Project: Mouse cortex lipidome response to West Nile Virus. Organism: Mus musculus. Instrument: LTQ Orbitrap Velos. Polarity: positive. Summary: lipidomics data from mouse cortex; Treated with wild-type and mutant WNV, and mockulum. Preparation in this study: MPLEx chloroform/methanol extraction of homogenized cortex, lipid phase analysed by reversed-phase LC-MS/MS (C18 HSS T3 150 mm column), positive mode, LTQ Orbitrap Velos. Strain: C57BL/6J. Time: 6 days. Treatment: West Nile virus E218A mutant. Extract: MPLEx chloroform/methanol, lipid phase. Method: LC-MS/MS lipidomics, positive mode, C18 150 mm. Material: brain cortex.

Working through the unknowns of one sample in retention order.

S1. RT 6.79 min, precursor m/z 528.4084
97.0648,39;
99.0805,30;
101.0592,46 C5H9O2+;
101.0959,25;
115.0750,251 C6H11O2+;
117.0907,1000 C6H13O2+;
171.1483,25;
175.1324,387 C9H19O3+;
221.1102,131;
233.1737,144 C12H25O4+;
251.1860,23;
277.1109,40;
278.1133,48
ID: Ion C26H58NO9+, likely [M+NH4]+ of C26H54O9; structure open.
Possible structures for C26H54O9 [M+NH4]+ (probability): CCOCC(C)OCC(C)OCC(C)OCC(C)OCC(C)OCC(C)OCC(C)OCC(C)O, p=24%; CCOC(C)COC(C)COC(C)COC(C)COC(C)COC(C)COC(C)COC(C)CO, p=15%; not listed, p=61%

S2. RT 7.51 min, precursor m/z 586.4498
97.0642,33;
99.0802,57 C6H11O+;
101.0598,50 C5H9O2+;
115.0751,258 C6H11O2+;
117.0906,1000 C6H13O2+;
157.1212,22;
175.1323,343 C9H19O3+;
233.1743,107 C12H25O4+;
261.1155,24;
262.1162,29;
277.1115,34;
278.1102,23;
525.1980,52;
554.1596,22
ID: Ion C29H64NO10+, likely [M+NH4]+ of C29H60O10; structure open.
Possible structures for C29H60O10 [M+NH4]+ (probability): CCOCC(C)OCC(C)OCC(C)OCC(C)OCC(C)OCC(C)OCC(C)OCC(C)OCC(C)O, p=35%; CCOC(C)COC(C)COC(C)COC(C)COC(C)COC(C)COC(C)COC(C)COC(C)CO, p=27%; not listed, p=38%

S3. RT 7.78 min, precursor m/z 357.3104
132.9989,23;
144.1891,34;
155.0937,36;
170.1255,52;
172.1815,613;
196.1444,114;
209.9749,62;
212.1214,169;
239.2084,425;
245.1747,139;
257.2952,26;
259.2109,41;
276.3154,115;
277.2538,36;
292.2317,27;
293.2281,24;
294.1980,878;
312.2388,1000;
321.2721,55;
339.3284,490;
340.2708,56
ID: Ion formula probably C20H41N2O3+. Some main peaks are unassigned, so the spectrum may be mixed.

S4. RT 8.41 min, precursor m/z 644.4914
97.0644,40;
106.8753,23;
115.0750,273 C6H11O2+;
117.0907,1000 C6H13O2+;
174.8484,25;
175.1324,288 C9H19O3+;
190.2110,21;
206.8496,24;
233.1740,78 C12H25O4+;
277.1118,21;
428.0695,21;
482.6794,20
ID: Ion C32H70NO11+, likely [M+NH4]+ of C32H66O11; structure open.
Possible structures for C32H66O11 [M+NH4]+ (probability): CCOC(C)COC(C)COC(C)COC(C)COC(C)COC(C)COC(C)COC(C)COC(C)COC(C)CO, p=22%; CCOCC(C)OCC(C)OCC(C)OCC(C)OCC(C)OCC(C)OCC(C)OCC(C)OCC(C)OCC(C)O (in silico), p=5%; not listed, p=73%

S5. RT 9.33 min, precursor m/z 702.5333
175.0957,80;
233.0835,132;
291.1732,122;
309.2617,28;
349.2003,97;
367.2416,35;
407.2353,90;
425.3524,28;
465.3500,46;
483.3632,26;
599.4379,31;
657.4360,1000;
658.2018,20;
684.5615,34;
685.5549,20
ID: Ion formula probably C35H76NO12+. This scan alone may not settle the call. Some main peaks are unassigned, so the spectrum may be mixed.

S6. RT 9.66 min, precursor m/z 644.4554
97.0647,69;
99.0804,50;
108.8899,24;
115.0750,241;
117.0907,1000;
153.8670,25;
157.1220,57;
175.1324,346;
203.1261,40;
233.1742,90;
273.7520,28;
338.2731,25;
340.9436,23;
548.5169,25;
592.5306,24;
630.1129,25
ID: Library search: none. Tentative formulas, best first: C31H66NO12+, score 0.67. If right, neutral C31H62O12, [M+NH4]+. If C31H66NO12+: assigned ions: 233.1742 C12H25O4+, 175.1324 C9H19O3+, 157.1220 C9H17O2+, 117.0907 C6H13O2+, 115.0750 C6H11O2+, 99.0804 C6H11O+, 97.0647 C6H9O+.

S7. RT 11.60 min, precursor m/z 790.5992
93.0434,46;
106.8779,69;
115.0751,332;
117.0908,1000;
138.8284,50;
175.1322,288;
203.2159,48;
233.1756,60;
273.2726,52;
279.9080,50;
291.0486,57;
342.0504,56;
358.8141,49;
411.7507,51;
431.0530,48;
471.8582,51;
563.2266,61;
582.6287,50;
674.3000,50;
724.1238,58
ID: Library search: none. No formula scored well. By mass alone: 117.0908 C6H13O2+, 115.0751 C6H11O2+.

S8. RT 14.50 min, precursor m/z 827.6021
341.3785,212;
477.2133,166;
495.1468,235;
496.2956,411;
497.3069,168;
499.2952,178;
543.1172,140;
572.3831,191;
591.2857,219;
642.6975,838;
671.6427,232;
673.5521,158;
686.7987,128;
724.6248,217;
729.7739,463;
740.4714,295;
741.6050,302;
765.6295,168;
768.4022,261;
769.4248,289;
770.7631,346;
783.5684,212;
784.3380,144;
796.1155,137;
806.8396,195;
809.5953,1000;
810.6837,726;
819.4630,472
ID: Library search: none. No formula scored well. Neutral losses: H2O to 809.5953, C3H2O3 to 741.6050.

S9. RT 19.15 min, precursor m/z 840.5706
207.9796,32;
633.6758,46;
655.6145,1000;
699.6086,21;
742.5961,121 C46H80NO6+ (loss of H3PO4);
753.5939,117;
769.5314,20;
780.7144,53;
804.5679,24;
822.5719,133
ID: Ion formula probably C46H83NO10P+.

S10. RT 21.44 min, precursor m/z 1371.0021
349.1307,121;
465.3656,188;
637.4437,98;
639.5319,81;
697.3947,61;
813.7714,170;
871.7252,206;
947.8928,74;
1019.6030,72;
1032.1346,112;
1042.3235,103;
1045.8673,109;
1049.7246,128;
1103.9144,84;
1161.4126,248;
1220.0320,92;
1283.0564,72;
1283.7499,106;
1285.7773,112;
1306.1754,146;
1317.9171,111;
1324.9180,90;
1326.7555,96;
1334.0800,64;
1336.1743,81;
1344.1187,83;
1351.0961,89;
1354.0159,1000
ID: Ion formula probably C73H146NO17P2+.

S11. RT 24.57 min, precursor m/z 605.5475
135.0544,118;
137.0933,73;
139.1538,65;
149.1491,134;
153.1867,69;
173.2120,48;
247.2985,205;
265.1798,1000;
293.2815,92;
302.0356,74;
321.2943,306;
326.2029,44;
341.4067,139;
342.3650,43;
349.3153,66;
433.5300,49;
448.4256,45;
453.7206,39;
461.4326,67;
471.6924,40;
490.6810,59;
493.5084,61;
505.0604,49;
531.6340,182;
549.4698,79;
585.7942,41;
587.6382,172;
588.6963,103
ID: The ion is C39H73O4+. This scan alone may not settle the call.

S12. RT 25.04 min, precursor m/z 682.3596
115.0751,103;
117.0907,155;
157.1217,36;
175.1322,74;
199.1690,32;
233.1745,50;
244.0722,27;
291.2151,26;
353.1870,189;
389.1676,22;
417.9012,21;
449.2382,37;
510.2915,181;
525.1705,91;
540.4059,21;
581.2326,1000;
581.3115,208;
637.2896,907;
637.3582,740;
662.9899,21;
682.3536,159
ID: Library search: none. No formula scored well. By mass alone: 117.0907 C6H13O2+, 115.0751 C6H11O2+.

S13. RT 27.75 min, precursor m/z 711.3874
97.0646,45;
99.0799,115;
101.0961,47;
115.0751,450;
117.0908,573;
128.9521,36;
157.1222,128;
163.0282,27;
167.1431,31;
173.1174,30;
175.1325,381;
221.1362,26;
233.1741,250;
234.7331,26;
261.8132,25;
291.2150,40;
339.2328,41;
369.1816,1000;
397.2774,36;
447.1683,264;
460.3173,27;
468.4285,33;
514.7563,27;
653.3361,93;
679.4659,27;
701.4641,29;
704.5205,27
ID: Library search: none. Tentative formulas, best first: C32H59N2O15+, score 0.14. By mass alone: 157.1222 C9H17O2+, 117.0908 C6H13O2+, 115.0751 C6H11O2+.

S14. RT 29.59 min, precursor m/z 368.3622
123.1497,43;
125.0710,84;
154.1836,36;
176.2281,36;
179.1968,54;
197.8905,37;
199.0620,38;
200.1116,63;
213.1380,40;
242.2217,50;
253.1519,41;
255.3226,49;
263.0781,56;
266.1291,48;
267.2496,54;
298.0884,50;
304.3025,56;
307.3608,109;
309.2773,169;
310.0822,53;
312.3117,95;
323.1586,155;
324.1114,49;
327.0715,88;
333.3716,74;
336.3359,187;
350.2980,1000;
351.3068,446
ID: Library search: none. No formula scored well. Neutral losses: CH4O to 336.3359. By mass alone: 125.0710 C6H9N2O+.

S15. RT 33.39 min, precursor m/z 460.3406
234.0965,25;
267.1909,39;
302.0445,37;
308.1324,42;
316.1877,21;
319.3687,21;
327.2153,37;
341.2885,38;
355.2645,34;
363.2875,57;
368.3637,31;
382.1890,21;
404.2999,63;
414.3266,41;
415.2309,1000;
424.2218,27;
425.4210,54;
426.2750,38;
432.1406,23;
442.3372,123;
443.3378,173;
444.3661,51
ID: Ion formula probably C28H46NO4+.
